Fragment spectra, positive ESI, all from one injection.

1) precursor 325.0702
122.027 / 999 <C3H8NO2S+>, 103.058 / 720 <C5H11S+>, 164.038 / 385 <C5H10NO3S+>
130.050 / 329 <C5H8NO3+>, 88.039 / 158 <C3H6NO2+>, 196.028 / 138 <C6H14NS3+>
76.022 / 108 <C2H6NS+>, 118.032 / 99 <C4H8NOS+>, 146.027 / 89 <C5H8NO2S+>
85.028 / 82 <C4H5O2+>, 84.044 / 79 <C4H6NO+>, 148.025 / 71 <C5H10NS2+>
181.086 / 47, 89.042 / 40
Assignment: [M+H]+ of C11H20N2O3S3; best candidate, uncertain: CSCCCCNC(=S)SCC(NC(C)=O)C(=O)O. Likely class: Carboxylic acids and derivatives. RT = 227 s.
Structure candidates for C11H20N2O3S3 [M+H]+, most likely first: 0.64 CSCCCCNC(=S)SCC(NC(C)=O)C(=O)O; 0.36 not listed

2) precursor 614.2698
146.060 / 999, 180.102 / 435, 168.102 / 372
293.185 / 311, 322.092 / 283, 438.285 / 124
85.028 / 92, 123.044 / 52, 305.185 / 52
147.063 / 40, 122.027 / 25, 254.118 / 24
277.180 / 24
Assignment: Small ions: 123.044 C7H7O2+, 85.028 C4H5O2+. RT = 228 s

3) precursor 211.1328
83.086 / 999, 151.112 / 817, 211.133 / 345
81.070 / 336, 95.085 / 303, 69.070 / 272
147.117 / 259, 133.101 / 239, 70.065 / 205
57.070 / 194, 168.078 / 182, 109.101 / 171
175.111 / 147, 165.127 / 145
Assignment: Losses from the precursor: 2 H2O to 175.111, CH2O2 to 165.127, C2H4O2 to 151.112, CH2O2 + H2O to 147.117. Small ions: 151.112 C10H15O+, 147.117 C11H15+, 133.101 C10H13+, 109.101 C8H13+, 95.085 C7H11+, 83.086 C6H11+, 81.070 C6H9+, 69.070 C5H9+, 57.070 C4H9+. RT = 228 s

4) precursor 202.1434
114.128 / 999 <C7H16N+>, 160.133 / 148 <C8H18NO2+>, 156.138 / 119 <C9H18NO+>
115.131 / 23
Assignment: Likely N-Acetylaminooctanoic acid, CCCCCCC(NC(C)=O)C(=O)O (C10H19NO3, [M+H]+). Likely class: Carboxylic acids and derivatives. RT = 228 s.
Structure candidates for C10H19NO3 [M+H]+, most likely first: 0.73 N-Acetylaminooctanoic acid, CCCCCCC(NC(C)=O)C(=O)O; 0.27 not listed

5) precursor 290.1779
123.117 / 999 <C9H15+>, 81.070 / 831 <C6H9+>, 67.055 / 357 <C5H7+>
244.136 / 229 <C12H22NO2S+>, 77.006 / 198 <C2H5OS+>, 272.131 / 180
94.032 / 180 <C2H8NOS+>, 271.205 / 172, 155.089 / 170 <C9H15S+>
151.112 / 153 <C10H15O+>, 169.122 / 137 <C10H17O2+>, 253.195 / 132
121.101 / 131 <C9H13+>, 93.070 / 130 <C7H9+>
Assignment: Best ion formula, uncertain: C14H28NO3S+. A better scan would help confirm this. RT = 230 s

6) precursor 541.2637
347.222 / 999 <C21H31O4+>, 329.211 / 842 <C21H29O3+>, 311.200 / 274 <C21H27O2+>
149.133 / 192 <C11H17+>, 299.200 / 139 <C20H27O2+>, 271.205 / 138 <C19H27O+>
269.189 / 131 <C19H25O+>, 365.232 / 126 <C21H33O5+>, 243.174 / 94 <C17H23O+>
225.164 / 92 <C17H21+>, 348.225 / 88, 253.195 / 86 <C19H25+>
317.210 / 84 <C20H29O3+>, 141.018 / 83 <C6H5O4+>
Assignment: Tentatively CC12CCC(OC3OC(C(=O)O)C(O)C(O)C3O)CC1CCC1C2C(=O)CC2(C)C1CCC2(O)C(=O)CO or a related isomer (C27H40O11, [M+H]+). Likely class: Steroids and steroid derivatives. RT = 230 s.
Structure candidates for C27H40O11 [M+H]+, most likely first: 0.33 CC12CCC(OC3OC(C(=O)O)C(O)C(O)C3O)CC1CCC1C2C(=O)CC2(C)C1CCC2(O)C(=O)CO; 0.23 CC12CCC(O)CC1CCC1C2C(=O)CC2(C)C1CCC2(O)C(=O)COC1OC(C(=O)O)C(O)C(O)C1O; 0.44 not listed

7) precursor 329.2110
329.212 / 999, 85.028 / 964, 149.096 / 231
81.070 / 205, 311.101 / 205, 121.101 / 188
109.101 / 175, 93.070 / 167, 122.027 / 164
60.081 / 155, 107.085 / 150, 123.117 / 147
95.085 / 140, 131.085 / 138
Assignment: Small ions: 149.096 C10H13O+, 131.085 C10H11+, 123.117 C9H15+, 121.101 C9H13+, 109.101 C8H13+, 107.085 C8H11+, 95.085 C7H11+, 93.070 C7H9+, 85.028 C4H5O2+, 81.070 C6H9+, 60.081 C3H10N+. Commonly read as 85.028 (the acylcarnitine marker), though other structures fit. RT = 231 s

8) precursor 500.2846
271.205 / 999 <C19H27O+>, 253.195 / 611 <C19H25+>, 141.018 / 233 <C6H5O4+>
289.215 / 220 <C19H29O2+>, 213.164 / 137 <C16H21+>, 149.096 / 128 <C10H13O+>
447.238 / 115 <C25H35O7+>, 171.117 / 113 <C13H15+>, 272.209 / 89
97.065 / 86 <C6H9O+>, 175.148 / 78 <C13H19+>, 245.153 / 67 <C16H21O2+>
197.132 / 66 <C15H17+>, 211.148 / 61 <C16H19+>
Assignment: Tentatively 11-beta-hydroxyandrosterone-3-glucuronide, CC12CC(O)C3C(CCC4CC(OC5OC(C(=O)O)C(O)C(O)C5O)CCC43C)C1CCC2=O or a related isomer (C25H38O9, [M+NH4]+). Likely class: Steroids and steroid derivatives. RT = 231 s.
Structure candidates for C25H38O9 [M+NH4]+, most likely first: 0.41 11-beta-hydroxyandrosterone-3-glucuronide, CC12CC(O)C3C(CCC4CC(OC5OC(C(=O)O)C(O)C(O)C5O)CCC43C)C1CCC2=O; 0.07 CC12CCC3C(CCC4CC(OC5OC(C(=O)O)C(O)C(O)C5O)CC(O)C43C)C1CCC2=O; 0.52 not listed

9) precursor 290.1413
123.117 / 999 <C9H15+>, 85.028 / 878 <C4H5O2+>, 81.070 / 855 <C6H9+>
77.006 / 378 <C2H5OS+>, 67.055 / 321 <C5H7+>, 86.032 / 317
169.122 / 300 <C10H17O2+>, 94.032 / 283 <C2H8NOS+>, 244.136 / 235 <C12H22NO2S+>
272.131 / 173 <C13H22NO3S+>, 151.112 / 166 <C10H15O+>, 290.141 / 132 <C13H24NO4S+ (precursor)>
155.089 / 129 <C9H15S+>, 109.101 / 121 <C8H13+>
Assignment: Best ion formula, uncertain: C13H24NO4S+. RT = 231 s

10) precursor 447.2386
253.195 / 999 <C19H25+>, 85.029 / 517 <C4H5O2+>, 429.228 / 488 <C25H33O6+>
147.117 / 335 <C11H15+>, 121.101 / 321 <C9H13+>, 271.206 / 313 <C19H27O+>
133.101 / 307 <C10H13+>, 95.085 / 297 <C7H11+>, 159.117 / 276 <C12H15+>
235.169 / 257 <C15H23O2+>, 157.101 / 237 <C12H13+>, 109.101 / 218 <C8H13+>
81.070 / 214 <C6H9+>, 145.101 / 203 <C11H13+>
Assignment: Best ion formula, uncertain: C25H35O7+. A better scan would help confirm this. RT = 232 s

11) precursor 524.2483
348.217 / 999 <C20H30NO4+>, 102.091 / 834 <C5H12NO+>, 84.081 / 372 <C5H10N+>
123.044 / 96 <C7H7O2+>, 349.224 / 89, 226.180 / 47 <C13H24NO2+>
271.205 / 45 <C19H27O+>, 330.206 / 44 <C20H28NO3+>, 100.076 / 40 <C5H10NO+>
238.180 / 40, 149.060 / 31, 347.184 / 25
253.194 / 24, 163.075 / 24
Assignment: C26H38NO10+; most likely C26H37NO10 as [M+H]+. No structure assigned. RT = 233 s

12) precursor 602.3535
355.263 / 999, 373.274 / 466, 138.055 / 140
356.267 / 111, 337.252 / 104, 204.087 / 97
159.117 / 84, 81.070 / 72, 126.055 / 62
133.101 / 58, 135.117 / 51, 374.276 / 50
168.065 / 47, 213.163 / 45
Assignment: Ion formula C30H52NO11+; adduct and structure open. Much of the strong signal is not assigned to this ion. RT = 234 s

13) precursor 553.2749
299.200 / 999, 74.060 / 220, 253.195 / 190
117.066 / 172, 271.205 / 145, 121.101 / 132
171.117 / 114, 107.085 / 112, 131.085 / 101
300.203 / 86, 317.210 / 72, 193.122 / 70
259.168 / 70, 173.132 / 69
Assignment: Small ions: 173.132 C13H17+, 171.117 C13H15+, 131.085 C10H11+, 121.101 C9H13+, 117.066 C4H9N2O2+, 107.085 C8H11+, 74.060 C3H8NO+. Formula candidates: C27H41N2O10+, score 0.28. RT = 234 s

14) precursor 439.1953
263.163 / 999 <C16H23O3+>, 229.122 / 273 <C15H17O2+>, 137.096 / 216 <C9H13O+>
149.096 / 215 <C10H13O+>, 245.153 / 105 <C16H21O2+>, 121.101 / 102 <C9H13+>
133.101 / 88 <C10H13+>, 245.117 / 83, 119.086 / 82 <C9H11+>
161.096 / 82 <C11H13O+>, 114.066 / 78, 83.049 / 78 <C5H7O+>
85.028 / 76 <C4H5O2+>, 179.107 / 75 <C11H15O2+>
Assignment: Best ion formula, uncertain: C20H32NaO9+. A better scan would help confirm this. RT = 234 s

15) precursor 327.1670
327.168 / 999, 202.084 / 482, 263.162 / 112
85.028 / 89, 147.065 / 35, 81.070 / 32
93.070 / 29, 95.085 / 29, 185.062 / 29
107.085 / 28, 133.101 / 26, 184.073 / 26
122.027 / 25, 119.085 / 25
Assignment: Small ions: 133.101 C10H13+, 119.085 C9H11+, 107.085 C8H11+, 95.085 C7H11+, 93.070 C7H9+, 85.028 C4H5O2+, 81.070 C6H9+. RT = 235 s

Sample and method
Organism or sample type: Homo sapiens
Acquired on: Q Exactive
Method: C18 RP-UHPLC, positive mode, Q Exactive
Material: urine
Project: IIN - Seed Urine Data
